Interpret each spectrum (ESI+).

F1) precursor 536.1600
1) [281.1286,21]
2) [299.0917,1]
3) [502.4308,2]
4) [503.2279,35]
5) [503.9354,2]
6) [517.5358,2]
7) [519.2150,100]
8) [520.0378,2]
Likely siloxane background ion. A better scan would help confirm this. Elutes at 2787 s.

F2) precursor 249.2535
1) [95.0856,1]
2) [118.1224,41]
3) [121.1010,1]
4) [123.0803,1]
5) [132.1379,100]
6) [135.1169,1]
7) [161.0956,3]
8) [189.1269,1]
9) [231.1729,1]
By mass alone: 132.1379 C7H18NO+, 118.1224 C6H16NO+. Elutes at 2830 s.

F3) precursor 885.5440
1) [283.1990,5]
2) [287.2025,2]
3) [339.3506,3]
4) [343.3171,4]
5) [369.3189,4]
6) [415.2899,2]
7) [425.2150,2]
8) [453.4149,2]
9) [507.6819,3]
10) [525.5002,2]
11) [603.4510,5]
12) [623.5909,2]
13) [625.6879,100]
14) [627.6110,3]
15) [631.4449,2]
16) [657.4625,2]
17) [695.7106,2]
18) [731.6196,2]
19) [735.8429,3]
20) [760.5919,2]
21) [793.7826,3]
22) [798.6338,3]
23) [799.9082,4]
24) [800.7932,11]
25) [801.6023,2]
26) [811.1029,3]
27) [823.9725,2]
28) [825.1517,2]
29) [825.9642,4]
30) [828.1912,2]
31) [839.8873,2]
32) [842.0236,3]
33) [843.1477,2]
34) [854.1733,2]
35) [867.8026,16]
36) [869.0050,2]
Tentative composition C47H82O13P+. A better scan would help confirm this. Much of the strong signal is not assigned to this ion. Elutes at 2759 s.

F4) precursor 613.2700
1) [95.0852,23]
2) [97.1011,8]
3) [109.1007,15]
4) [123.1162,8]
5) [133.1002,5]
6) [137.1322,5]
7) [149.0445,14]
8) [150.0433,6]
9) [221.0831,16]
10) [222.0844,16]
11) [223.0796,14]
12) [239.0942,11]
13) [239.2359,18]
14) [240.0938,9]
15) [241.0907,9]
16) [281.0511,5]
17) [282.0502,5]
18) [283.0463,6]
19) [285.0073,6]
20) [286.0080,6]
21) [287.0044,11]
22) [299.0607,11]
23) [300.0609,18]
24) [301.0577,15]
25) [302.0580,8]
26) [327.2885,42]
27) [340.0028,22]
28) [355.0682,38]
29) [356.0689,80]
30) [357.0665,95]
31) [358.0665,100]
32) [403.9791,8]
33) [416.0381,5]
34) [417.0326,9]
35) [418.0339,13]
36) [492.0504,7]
By mass alone: 109.1007 C8H13+, 97.1011 C7H13+, 95.0852 C7H11+. Elutes at 2882 s.

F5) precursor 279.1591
1) [97.0645,1]
2) [107.0854,1]
3) [109.1010,1]
4) [123.1167,1]
5) [137.0950,2]
6) [149.0228,100] C8H5O3+
7) [221.1156,1]
8) [261.1061,1]
[M+H]+ of C16H22O4; a weak lead is Dibutyl phthalate, CCCCOC(=O)c1ccccc1C(=O)OCCCC or something close to it. Elutes at 2859 s.
Possible structures for C16H22O4 [M+H]+ (probability): Dibutyl phthalate, CCCCOC(=O)c1ccccc1C(=O)OCCCC (0.52); Diisobutyl phthalate, CC(C)COC(=O)c1ccccc1C(=O)OCC(C)C (0.07); MEHP, CCCCC(CC)COC(=O)c1ccccc1C(=O)O (0.05); other (0.36)

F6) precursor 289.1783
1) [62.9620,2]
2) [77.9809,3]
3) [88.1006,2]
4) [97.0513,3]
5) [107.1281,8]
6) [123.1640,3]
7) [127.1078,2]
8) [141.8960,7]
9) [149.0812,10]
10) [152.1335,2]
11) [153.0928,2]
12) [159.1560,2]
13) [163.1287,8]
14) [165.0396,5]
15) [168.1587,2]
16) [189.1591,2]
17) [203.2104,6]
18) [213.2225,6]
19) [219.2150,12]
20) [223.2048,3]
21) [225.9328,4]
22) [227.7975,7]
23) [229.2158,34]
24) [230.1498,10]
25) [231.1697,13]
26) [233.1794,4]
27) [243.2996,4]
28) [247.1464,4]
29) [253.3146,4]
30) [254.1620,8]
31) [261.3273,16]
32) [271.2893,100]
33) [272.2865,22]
Tentative composition C18H25O3+. A better scan would help confirm this. Much of the strong signal is not assigned to this ion. Elutes at 2802 s.

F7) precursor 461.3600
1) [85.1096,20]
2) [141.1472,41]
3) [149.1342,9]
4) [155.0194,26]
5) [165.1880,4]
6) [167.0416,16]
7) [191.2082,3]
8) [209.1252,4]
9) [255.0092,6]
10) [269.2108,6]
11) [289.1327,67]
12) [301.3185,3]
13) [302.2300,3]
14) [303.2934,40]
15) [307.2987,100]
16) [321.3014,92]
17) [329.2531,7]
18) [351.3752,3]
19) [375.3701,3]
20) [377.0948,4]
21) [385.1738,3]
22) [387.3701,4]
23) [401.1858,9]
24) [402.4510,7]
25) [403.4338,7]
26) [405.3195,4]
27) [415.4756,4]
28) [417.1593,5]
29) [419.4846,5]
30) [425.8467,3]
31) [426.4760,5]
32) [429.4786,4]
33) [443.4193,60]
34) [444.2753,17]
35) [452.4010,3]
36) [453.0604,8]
Tentative composition C29H49O4+. A better scan would help confirm this. Much of the strong signal is not assigned to this ion. Elutes at 2804 s.

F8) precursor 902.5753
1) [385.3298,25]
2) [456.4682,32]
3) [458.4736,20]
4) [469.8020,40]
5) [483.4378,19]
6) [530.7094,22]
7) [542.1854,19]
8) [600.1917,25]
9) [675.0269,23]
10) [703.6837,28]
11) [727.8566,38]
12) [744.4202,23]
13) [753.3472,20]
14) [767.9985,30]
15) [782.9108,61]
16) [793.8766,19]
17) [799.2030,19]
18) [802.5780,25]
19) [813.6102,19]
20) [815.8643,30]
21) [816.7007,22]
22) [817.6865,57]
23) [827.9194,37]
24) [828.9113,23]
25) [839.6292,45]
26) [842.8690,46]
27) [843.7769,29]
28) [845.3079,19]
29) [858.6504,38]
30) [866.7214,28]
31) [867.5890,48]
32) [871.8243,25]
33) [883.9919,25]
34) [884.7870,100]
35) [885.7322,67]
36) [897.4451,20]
Tentative composition C47H85NO13P+. This ion alone may not settle the call. Much of the strong signal is not assigned to this ion. Elutes at 2856 s.

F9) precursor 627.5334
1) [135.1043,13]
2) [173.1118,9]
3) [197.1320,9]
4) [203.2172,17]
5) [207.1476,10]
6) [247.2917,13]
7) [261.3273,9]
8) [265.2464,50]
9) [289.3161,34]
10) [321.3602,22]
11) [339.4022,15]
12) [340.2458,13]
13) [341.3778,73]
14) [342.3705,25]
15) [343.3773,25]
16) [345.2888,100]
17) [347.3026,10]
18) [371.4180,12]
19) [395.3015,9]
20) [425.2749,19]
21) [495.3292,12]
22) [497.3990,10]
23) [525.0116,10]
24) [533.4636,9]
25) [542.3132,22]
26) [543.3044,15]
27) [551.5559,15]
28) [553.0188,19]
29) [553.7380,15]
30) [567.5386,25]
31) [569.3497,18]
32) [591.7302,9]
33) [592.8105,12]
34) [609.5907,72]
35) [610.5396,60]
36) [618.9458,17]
Composition C41H71O4+; not identified further. A better scan would help confirm this. Much of the strong signal is not assigned to this ion. Elutes at 2880 s.

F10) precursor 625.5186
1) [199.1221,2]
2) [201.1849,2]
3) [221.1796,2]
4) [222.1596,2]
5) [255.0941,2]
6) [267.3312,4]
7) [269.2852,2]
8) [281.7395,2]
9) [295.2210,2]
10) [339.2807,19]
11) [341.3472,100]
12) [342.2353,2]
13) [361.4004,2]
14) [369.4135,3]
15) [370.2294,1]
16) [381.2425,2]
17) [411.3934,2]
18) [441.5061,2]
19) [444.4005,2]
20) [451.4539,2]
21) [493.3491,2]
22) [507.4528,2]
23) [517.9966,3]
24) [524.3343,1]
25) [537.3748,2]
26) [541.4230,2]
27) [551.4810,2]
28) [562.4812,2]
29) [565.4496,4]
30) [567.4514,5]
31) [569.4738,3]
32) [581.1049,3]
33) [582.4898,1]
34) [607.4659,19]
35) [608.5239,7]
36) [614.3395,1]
Composition C41H69O4+; not identified further. A better scan would help confirm this. Much of the strong signal is not assigned to this ion. Elutes at 2872 s.

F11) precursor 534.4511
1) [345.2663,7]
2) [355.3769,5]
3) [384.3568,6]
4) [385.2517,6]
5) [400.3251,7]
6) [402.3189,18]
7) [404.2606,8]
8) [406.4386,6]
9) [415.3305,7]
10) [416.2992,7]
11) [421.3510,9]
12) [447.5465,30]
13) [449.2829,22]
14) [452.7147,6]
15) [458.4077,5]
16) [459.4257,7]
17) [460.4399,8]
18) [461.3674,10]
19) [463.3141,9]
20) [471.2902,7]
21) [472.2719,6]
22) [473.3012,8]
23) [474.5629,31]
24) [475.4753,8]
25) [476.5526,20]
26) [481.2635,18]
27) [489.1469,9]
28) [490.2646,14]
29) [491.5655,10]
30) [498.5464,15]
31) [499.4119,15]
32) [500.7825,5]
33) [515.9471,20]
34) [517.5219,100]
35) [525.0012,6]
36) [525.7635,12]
Tentative composition C33H60NO4+. A better scan would help confirm this. Elutes at 2827 s.

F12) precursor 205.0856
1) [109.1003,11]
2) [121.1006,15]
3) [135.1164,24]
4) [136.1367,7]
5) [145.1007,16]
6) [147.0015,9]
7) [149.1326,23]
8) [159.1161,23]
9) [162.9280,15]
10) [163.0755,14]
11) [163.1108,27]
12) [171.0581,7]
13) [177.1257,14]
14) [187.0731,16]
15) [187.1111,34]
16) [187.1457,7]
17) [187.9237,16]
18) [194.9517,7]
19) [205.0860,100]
Tentative composition C12H13O3+. Elutes at 2853 s.

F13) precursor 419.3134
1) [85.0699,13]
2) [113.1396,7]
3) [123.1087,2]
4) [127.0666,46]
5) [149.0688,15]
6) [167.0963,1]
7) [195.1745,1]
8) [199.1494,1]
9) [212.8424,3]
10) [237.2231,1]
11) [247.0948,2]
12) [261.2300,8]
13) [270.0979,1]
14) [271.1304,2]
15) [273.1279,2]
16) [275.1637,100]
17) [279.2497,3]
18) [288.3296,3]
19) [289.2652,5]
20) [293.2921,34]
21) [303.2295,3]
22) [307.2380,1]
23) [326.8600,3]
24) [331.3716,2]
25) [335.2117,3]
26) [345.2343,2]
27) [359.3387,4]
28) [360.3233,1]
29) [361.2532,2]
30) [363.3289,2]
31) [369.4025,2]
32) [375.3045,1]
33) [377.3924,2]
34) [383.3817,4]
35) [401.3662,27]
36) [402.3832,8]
Tentative composition C26H43O4+. A better scan would help confirm this. Much of the strong signal is not assigned to this ion. Elutes at 2766 s.

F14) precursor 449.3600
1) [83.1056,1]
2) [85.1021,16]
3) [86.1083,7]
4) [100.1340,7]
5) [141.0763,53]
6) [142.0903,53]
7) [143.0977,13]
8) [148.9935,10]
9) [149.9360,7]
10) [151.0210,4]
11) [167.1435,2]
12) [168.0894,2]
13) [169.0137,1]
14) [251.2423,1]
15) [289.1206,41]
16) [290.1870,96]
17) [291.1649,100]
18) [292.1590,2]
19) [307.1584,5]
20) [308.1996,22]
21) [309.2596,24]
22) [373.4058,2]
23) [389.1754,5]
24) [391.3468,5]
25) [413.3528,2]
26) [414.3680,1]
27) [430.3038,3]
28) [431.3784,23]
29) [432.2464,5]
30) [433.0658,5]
Composition C26H50NaO4+; not identified further. This ion alone may not settle the call. Much of the strong signal is not assigned to this ion. Elutes at 2851 s.

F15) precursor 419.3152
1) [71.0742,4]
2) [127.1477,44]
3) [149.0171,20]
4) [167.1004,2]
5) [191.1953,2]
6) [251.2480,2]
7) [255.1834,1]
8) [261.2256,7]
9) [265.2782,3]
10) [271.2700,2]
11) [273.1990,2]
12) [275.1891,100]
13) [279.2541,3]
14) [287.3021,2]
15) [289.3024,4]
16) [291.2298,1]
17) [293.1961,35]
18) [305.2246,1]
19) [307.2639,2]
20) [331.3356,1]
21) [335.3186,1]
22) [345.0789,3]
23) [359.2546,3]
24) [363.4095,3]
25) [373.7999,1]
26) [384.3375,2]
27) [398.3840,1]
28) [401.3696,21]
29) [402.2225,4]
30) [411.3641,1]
Composition C26H43O4+; not identified further. A better scan would help confirm this. Much of the strong signal is not assigned to this ion. Elutes at 2830 s.

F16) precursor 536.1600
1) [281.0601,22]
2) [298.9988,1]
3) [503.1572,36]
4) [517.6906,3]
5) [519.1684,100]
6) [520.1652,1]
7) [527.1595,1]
Likely siloxane background ion. A better scan would help confirm this. Elutes at 2852 s.

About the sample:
Organism or sample type: Homo sapiens
Acquired on: LTQ Orbitrap Velos
Time: 36 h
Material: primary lung fibroblasts
Treatment: icMERS-CoV infection
Method: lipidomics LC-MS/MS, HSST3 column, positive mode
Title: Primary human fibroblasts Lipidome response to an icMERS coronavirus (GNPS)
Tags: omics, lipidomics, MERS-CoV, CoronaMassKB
